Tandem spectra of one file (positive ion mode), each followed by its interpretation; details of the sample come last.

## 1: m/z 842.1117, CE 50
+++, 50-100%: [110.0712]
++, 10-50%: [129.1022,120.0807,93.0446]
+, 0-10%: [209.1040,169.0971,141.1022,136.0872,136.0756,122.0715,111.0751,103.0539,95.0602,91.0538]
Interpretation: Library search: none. No confident formula. Fragments with one fitting formula: 169.0971 C8H13N2O2+, 141.1022 C7H13N2O+, 136.0756 C8H10NO+, 129.1022 C6H13N2O+, 120.0807 C8H10N+, 110.0712 C5H8N3+, 95.0602 C5H7N2+, 93.0446 C5H5N2+. Commonly read as 120.0807 (phenylalanine immonium), 110.0712 (histidine immonium), though other structures fit. The spectrum may be mixed. RT 15.9 min.

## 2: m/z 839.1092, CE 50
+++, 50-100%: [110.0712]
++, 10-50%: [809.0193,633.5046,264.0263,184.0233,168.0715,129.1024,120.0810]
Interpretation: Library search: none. No confident formula. Fragments with one fitting formula: 129.1024 C6H13N2O+, 120.0810 C8H10N+, 110.0712 C5H8N3+. Commonly read as 120.0810 (phenylalanine immonium), 110.0712 (histidine immonium), though other structures fit. The spectrum may be mixed. RT 15.9 min.

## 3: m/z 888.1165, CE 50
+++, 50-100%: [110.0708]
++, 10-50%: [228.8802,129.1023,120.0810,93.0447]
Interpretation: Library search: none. No confident formula. Fragments with one fitting formula: 129.1023 C6H13N2O+, 120.0810 C8H10N+, 110.0708 C5H8N3+, 93.0447 C5H5N2+. Commonly read as 120.0810 (phenylalanine immonium), 110.0708 (histidine immonium), though other structures fit. The spectrum may be mixed. RT 15.9 min.

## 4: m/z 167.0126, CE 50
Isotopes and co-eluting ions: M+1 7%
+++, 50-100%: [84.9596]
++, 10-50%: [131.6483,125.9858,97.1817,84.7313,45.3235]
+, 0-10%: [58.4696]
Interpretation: Probably not a sample metabolite as such: calcium adduct ion, CaC5H7N2O2+. This scan alone may not settle the call. Confidence 0.87. RT 15.9 min.

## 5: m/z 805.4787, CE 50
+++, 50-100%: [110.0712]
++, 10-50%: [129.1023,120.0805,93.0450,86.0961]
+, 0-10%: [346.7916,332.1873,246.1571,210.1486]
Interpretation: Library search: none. No confident formula. Fragments with one fitting formula: 129.1023 C6H13N2O+, 120.0805 C8H10N+, 110.0712 C5H8N3+, 93.0450 C5H5N2+, 86.0961 C5H12N+. Commonly read as 120.0805 (phenylalanine immonium), 110.0712 (histidine immonium), 86.0961 (leucine or isoleucine immonium), though other structures fit. The spectrum may be mixed. RT 15.9 min.

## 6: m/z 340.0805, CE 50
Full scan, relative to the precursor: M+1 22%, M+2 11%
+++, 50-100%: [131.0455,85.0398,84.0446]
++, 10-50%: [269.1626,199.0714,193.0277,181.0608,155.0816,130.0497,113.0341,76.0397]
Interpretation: Likely NC(CCC(=O)NC(CS(=O)O)C(=O)NCC(=O)O)C(=O)O or a close isomer (C10H17N3O8S, [M+H]+). Likely class: Carboxylic acids and derivatives. Confidence 0.73. RT 15.9 min.
Annotated peaks: 76.0397 = C2H6NO2+ | 84.0446 = C4H6NO+ | 85.0398 = C3H5N2O+ | 113.0341 = C4H5N2O2+ | 130.0497 = C5H8NO3+ | 131.0455 = C4H7N2O3+ | 155.0816 = C7H11N2O2+ | 181.0608 = C8H9N2O3+ | 193.0277 = C5H9N2O4S+ | 199.0714 = C8H11N2O4+
Possible structures for C10H17N3O8S [M+H]+ (probability): NC(CCC(=O)NC(CS(=O)O)C(=O)NCC(=O)O)C(=O)O, p=73% | none of these, p=27%

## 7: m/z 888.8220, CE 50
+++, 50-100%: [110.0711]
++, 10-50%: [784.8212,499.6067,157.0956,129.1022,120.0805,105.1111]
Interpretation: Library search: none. No confident formula. Fragments with one fitting formula: 129.1022 C6H13N2O+, 120.0805 C8H10N+, 110.0711 C5H8N3+. Commonly read as 120.0805 (phenylalanine immonium), 110.0711 (histidine immonium), though other structures fit. The spectrum may be mixed. RT 15.9 min.

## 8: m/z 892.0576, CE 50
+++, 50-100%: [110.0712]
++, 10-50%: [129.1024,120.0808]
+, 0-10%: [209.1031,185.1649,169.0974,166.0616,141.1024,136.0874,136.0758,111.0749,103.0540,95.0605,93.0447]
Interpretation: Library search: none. No confident formula. Fragments with one fitting formula: 169.0974 C8H13N2O2+, 141.1024 C7H13N2O+, 136.0758 C8H10NO+, 129.1024 C6H13N2O+, 120.0808 C8H10N+, 110.0712 C5H8N3+, 95.0605 C5H7N2+, 93.0447 C5H5N2+. Commonly read as 120.0808 (phenylalanine immonium), 110.0712 (histidine immonium), though other structures fit. The spectrum may be mixed. RT 15.9 min.

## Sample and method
Species: Homo sapiens (uninfected)
Acquired on: Thermo Orbitrap Exploris 240
Sample: time: 12 h; dose: 41 µM; health: uninfected; material: red blood cells; chromatography: HILIC; Atlantis Premier BEH Z-HILIC (100 x 2.1mm, 1.7um)
Project: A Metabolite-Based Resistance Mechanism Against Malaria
